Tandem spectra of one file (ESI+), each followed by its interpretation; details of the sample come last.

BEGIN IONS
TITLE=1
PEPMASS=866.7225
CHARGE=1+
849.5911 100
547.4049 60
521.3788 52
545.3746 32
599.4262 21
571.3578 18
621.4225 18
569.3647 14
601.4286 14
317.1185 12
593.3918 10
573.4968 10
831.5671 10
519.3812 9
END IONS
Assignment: Tentative composition C55H96NO6+. Some main peaks are unassigned, so the spectrum may be mixed. RT 26.2 min.

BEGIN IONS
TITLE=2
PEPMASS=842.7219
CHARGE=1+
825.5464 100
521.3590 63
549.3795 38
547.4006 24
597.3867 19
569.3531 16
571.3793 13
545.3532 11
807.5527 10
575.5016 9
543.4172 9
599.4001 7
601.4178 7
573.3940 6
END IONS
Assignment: Tentative composition C53H96NO6+. Some main peaks are unassigned, so the spectrum may be mixed. RT 26.4 min.

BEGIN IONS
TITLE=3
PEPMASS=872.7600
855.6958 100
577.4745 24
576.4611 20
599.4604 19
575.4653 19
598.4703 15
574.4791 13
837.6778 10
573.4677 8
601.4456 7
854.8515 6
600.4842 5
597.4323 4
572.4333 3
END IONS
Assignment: Ion formula C55H100NO6+; adduct and structure open. What was isolated is the M+2 isotope of that ion. RT 26.9 min.

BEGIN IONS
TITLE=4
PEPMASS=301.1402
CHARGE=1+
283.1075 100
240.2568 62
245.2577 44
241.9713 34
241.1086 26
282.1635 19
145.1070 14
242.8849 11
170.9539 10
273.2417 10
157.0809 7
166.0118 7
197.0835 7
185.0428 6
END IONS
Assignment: Tentative composition C16H22NaO4+. A better scan would help confirm this. RT 26.3 min.

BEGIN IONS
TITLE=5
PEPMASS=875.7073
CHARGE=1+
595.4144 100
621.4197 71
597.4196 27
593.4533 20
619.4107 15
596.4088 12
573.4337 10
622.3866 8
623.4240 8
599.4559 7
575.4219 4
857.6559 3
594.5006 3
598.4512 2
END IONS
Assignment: Ion formula C55H96NaO6+; adduct and structure open. A better scan would help confirm this. RT 26.8 min.

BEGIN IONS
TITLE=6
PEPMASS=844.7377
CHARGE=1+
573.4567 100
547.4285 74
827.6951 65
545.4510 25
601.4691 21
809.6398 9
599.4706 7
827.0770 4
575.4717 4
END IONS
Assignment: Tentative composition C53H98NO6+. RT 26.6 min.

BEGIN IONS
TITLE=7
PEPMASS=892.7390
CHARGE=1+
317.2091 100
573.4882 43 C37H65O4+
318.2125 21
95.0854 21 C7H11+
121.1012 20 C9H13+
597.4868 19 C39H65O4+
571.4735 16 C37H63O4+
91.0540 16 C7H7+
135.1170 15 C10H15+
93.0697 15 C7H9+
131.0857 15 C10H11+
119.0856 15 C9H11+
311.2587 14 C19H35O3+
109.1011 13 C8H13+
END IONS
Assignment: Ion formula C57H98NO6+; adduct and structure open. Class: Glycerolipids. RT 26.2 min.

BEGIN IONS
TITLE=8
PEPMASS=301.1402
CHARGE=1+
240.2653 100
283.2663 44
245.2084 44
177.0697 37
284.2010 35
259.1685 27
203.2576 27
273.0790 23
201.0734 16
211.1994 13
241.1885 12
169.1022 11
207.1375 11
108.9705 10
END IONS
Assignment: Tentative composition C16H22NaO4+. A better scan would help confirm this. RT 25.9 min.

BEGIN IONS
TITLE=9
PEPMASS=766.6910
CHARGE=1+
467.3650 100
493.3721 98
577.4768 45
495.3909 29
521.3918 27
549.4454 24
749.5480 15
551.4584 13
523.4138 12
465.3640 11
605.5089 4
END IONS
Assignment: Ion formula C47H92NO6+; adduct and structure open. A better scan would help confirm this. Some main peaks are unassigned, so the spectrum may be mixed. RT 26.6 min.

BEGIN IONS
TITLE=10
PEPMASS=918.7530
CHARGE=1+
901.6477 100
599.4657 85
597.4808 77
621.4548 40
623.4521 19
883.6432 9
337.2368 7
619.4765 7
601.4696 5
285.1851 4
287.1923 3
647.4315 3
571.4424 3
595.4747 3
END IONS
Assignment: Ion formula C59H100NO6+; adduct and structure open. RT 26.2 min.

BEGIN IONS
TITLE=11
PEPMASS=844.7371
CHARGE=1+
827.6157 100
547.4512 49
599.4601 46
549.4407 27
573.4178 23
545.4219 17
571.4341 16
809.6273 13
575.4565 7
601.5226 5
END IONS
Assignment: Tentative composition C53H98NO6+. Some main peaks are unassigned, so the spectrum may be mixed. RT 26.7 min.

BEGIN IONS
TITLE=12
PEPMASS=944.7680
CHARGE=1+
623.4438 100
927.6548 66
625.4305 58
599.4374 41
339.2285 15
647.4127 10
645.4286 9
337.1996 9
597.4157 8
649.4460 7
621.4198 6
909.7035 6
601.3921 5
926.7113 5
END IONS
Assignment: Tentative composition C61H102NO6+. A better scan would help confirm this. Some main peaks are unassigned, so the spectrum may be mixed. RT 26.5 min.

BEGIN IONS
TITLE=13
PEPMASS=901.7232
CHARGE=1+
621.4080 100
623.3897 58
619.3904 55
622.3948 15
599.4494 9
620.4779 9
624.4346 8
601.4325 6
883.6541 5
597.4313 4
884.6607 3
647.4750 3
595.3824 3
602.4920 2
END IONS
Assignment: Ion formula C57H98NaO6+; adduct and structure open. A better scan would help confirm this. RT 26.8 min.

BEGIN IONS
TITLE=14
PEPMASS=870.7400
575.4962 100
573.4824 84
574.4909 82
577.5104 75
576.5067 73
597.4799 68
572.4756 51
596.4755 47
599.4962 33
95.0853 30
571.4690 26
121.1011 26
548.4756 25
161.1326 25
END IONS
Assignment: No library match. Formula: undetermined. By mass alone: 161.1326 C12H17+, 121.1011 C9H13+, 95.0853 C7H11+. RT 26.5 min.

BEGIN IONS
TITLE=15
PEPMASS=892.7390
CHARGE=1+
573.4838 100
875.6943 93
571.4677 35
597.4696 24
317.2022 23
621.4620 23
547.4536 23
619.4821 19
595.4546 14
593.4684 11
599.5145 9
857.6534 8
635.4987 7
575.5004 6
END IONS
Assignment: Tentative composition C57H98NO6+. A better scan would help confirm this. RT 26.2 min.

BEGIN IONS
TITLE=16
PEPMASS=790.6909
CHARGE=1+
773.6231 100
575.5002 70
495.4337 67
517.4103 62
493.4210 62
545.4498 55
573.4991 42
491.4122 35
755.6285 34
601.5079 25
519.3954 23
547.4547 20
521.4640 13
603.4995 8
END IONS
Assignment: Ion formula C49H92NO6+; adduct and structure open. RT 26.2 min.

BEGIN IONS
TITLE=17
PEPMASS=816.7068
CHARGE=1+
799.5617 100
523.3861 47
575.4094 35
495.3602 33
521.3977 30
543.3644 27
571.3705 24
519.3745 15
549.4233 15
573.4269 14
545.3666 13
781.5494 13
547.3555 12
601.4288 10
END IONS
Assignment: Tentative composition C51H94NO6+. A better scan would help confirm this. Some main peaks are unassigned, so the spectrum may be mixed. RT 26.4 min.

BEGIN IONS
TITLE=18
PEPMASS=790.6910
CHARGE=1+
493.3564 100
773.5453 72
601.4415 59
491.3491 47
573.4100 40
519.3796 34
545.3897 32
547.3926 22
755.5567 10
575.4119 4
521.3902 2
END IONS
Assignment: Tentative composition C49H92NO6+. A better scan would help confirm this. Some main peaks are unassigned, so the spectrum may be mixed. RT 26.0 min.

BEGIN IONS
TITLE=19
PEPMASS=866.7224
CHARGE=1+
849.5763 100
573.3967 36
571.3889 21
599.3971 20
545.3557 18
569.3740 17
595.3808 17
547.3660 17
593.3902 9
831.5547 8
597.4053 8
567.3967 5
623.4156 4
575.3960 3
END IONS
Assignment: Tentative composition C55H96NO6+. Some main peaks are unassigned, so the spectrum may be mixed. RT 26.0 min.

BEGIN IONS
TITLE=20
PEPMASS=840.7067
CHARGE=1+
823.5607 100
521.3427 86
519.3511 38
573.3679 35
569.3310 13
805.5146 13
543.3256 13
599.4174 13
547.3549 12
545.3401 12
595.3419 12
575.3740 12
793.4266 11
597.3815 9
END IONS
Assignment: Tentative composition C53H94NO6+. A better scan would help confirm this. Some main peaks are unassigned, so the spectrum may be mixed. RT 26.0 min.

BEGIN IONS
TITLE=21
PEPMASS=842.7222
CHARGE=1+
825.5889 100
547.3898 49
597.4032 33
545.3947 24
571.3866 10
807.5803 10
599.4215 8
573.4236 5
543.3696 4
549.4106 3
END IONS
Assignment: Tentative composition C53H96NO6+. A better scan would help confirm this. Some main peaks are unassigned, so the spectrum may be mixed. RT 26.3 min.

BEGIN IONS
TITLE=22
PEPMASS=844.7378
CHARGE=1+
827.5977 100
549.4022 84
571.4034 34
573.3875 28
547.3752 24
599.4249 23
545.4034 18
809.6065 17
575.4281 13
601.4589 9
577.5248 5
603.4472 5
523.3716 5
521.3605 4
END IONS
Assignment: Ion formula C53H98NO6+; adduct and structure open. A better scan would help confirm this. Some main peaks are unassigned, so the spectrum may be mixed. RT 26.9 min.

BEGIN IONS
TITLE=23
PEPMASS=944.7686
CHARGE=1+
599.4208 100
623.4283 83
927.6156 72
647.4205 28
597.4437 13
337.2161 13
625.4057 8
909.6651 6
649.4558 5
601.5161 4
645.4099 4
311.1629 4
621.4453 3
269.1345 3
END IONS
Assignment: Tentative composition C61H102NO6+. RT 26.4 min.

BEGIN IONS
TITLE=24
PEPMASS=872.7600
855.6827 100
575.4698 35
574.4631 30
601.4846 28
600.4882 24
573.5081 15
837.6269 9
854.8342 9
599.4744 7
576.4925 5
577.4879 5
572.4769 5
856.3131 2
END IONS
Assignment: Ion formula C55H100NO6+; adduct and structure open. What was isolated is the M+2 isotope of that ion. RT 26.7 min.

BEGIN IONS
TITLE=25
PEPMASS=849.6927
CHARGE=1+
849.6944 100 C53H94NaO6+ (precursor)
569.4551 16
547.4725 14 C35H63O4+
621.4866 9 C39H66NaO4+
599.5040 7 C39H67O4+
595.4713 3
573.4891 2 C37H65O4+
263.2373 1 C18H31O+
567.4398 1
95.0854 1 C7H11+
303.2299 1 C18H32NaO2+
571.4702 1
545.4579 1 C35H61O4+
570.4582 1
END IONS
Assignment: Tentative composition C53H94NaO6+. RT 26.7 min.

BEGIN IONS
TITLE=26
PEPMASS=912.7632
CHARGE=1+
601.5197 100 C39H69O4+
95.0853 8 C7H11+
123.1167 7 C9H15+
109.1010 7 C8H13+
265.2536 6
263.2360 5 C18H31O+
121.1011 5 C9H13+
184.0736 4
135.1172 3
149.1328 3
107.0857 3
151.1486 3
339.2921 3
852.8661 2
END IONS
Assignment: Tentative composition C57H102NO7+. RT 26.3 min.

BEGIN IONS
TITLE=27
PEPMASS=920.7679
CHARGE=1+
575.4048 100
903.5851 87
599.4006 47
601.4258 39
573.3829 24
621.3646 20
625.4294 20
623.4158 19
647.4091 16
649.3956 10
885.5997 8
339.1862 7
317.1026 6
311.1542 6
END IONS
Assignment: Tentative composition C59H102NO6+. Some main peaks are unassigned, so the spectrum may be mixed. RT 26.8 min.

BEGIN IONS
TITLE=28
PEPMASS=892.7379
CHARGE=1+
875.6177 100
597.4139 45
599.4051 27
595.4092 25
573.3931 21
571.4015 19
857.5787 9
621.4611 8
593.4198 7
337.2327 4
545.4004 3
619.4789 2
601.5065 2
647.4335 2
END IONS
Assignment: Tentative composition C57H98NO6+. Some main peaks are unassigned, so the spectrum may be mixed. RT 26.1 min.

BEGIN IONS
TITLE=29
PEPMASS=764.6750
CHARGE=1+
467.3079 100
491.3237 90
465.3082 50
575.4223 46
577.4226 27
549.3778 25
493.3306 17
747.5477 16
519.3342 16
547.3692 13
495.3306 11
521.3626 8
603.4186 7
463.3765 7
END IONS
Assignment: Ion formula C47H90NO6+; adduct and structure open. A better scan would help confirm this. Some main peaks are unassigned, so the spectrum may be mixed. RT 26.1 min.

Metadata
Organism: Homo sapiens
Mass spectrometer: LTQ Velos ETD
Preparation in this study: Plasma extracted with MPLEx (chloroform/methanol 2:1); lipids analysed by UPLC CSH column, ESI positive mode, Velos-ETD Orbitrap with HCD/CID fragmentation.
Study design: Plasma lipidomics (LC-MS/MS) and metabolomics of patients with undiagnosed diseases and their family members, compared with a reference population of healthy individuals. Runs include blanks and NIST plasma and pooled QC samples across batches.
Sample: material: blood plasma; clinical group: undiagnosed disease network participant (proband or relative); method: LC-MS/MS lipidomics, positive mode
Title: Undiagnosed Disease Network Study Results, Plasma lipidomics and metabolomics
